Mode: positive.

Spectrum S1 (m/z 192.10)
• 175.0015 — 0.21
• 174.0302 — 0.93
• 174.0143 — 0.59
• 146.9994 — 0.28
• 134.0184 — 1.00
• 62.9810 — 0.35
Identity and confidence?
Likely inorganic or metal-containing ion. A better scan would help confirm this. (p = 0.78). RT 63 s.

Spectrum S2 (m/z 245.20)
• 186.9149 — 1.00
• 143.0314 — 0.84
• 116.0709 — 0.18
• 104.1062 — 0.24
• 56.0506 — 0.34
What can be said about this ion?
Likely inorganic or metal-containing ion. A better scan would help confirm this. (p = 0.78). RT 64 s.

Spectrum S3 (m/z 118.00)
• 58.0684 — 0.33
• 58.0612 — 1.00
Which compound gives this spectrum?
Likely inorganic or metal-containing ion. A better scan would help confirm this. (p = 0.77). RT 61 s.

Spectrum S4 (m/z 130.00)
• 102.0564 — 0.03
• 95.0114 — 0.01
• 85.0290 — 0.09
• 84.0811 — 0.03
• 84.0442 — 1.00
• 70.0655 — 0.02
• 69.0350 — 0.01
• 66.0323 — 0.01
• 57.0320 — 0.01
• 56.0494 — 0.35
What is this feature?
Likely inorganic or metal-containing ion. A better scan would help confirm this. (p = 0.78). RT 64 s.

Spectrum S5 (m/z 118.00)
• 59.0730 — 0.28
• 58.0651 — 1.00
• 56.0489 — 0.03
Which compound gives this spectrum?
Likely inorganic or metal-containing ion. A better scan would help confirm this. (p = 0.78). RT 64 s.

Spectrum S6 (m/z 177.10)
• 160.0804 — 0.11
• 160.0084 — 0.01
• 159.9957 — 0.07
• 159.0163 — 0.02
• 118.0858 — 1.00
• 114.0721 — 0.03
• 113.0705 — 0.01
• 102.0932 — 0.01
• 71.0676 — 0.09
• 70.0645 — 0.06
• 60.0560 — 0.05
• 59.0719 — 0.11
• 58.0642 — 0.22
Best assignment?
Likely inorganic or metal-containing ion. A better scan would help confirm this. (p = 0.78). RT 64 s.

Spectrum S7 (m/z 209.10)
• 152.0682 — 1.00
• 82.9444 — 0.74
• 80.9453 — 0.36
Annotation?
Likely inorganic or metal-containing ion. A better scan would help confirm this. (p = 0.78). RT 64 s.

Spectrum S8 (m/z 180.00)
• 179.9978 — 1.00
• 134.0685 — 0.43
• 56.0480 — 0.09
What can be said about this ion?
Likely inorganic or metal-containing ion. A better scan would help confirm this. (p = 0.78). RT 64 s.

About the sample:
Source: Mus musculus
MS platform: ABI Sciex 5600 TripleTOF
Sample metadata: genotype: Ahr knockout (Ahr-/-); treatment: none (chow diet); material: serum; chromatography: Reversed phase; ACQUITY UPLC BEH C18 (100 x 2.1mm,1.7um)
Dataset: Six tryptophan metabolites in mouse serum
